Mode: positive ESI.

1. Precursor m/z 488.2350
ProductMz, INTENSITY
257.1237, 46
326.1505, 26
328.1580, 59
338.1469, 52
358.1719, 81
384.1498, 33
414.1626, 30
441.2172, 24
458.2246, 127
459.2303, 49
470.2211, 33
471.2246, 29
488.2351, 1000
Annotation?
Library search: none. Formula candidates: C19H38NO13+ 0.59; C26H32F2N3O4+ 0.16. Top candidate: [M+H]+ of C19H37NO13. If C19H38NO13+: assigned ions: 470.2211 C19H36NO12+, 458.2246 C18H36NO12+, 414.1626 C15H28NO12+, 384.1498 C14H26NO11+, 358.1719 C13H28NO10+, 338.1469 C13H24NO9+, 328.1580 C12H26NO9+, 257.1237 C9H21O8+. Precursor loses CH2O to 458.2246. RT 6.5 min.

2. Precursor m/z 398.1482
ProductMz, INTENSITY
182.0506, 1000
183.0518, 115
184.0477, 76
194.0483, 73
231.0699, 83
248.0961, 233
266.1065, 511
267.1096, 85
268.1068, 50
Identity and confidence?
Tentatively 2-Methylthioribosyl-trans-zeatin, CSc1nc(NCC=C(C)CO)c2ncn(C3OC(CO)C(O)C3O)c2n1 (C16H23N5O5S, [M+H]+). RT 6.3 min.
Possible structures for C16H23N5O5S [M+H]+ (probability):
  68% 2-Methylthioribosyl-trans-zeatin, CSc1nc(NCC=C(C)CO)c2ncn(C3OC(CO)C(O)C3O)c2n1
  32% not listed
Peak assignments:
  184.0477: C5H6N5O3+

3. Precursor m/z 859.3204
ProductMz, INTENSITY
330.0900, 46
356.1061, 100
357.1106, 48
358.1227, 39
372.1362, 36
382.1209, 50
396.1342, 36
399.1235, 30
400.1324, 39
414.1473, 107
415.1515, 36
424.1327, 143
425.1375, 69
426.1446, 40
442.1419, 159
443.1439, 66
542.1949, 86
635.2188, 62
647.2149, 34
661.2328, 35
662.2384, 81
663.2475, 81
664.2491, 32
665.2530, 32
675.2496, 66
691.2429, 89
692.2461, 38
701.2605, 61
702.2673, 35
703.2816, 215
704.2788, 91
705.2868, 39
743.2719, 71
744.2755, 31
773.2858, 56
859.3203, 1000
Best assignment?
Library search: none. No formula scored well. RT 9.1 min.

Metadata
Sample origin: Streptomyces
Instrument: Bruker maXis ESI Quadrupole TOF
Material: agar culture extract
Extract: methanol, solid phase extraction
Medium: YPM agar
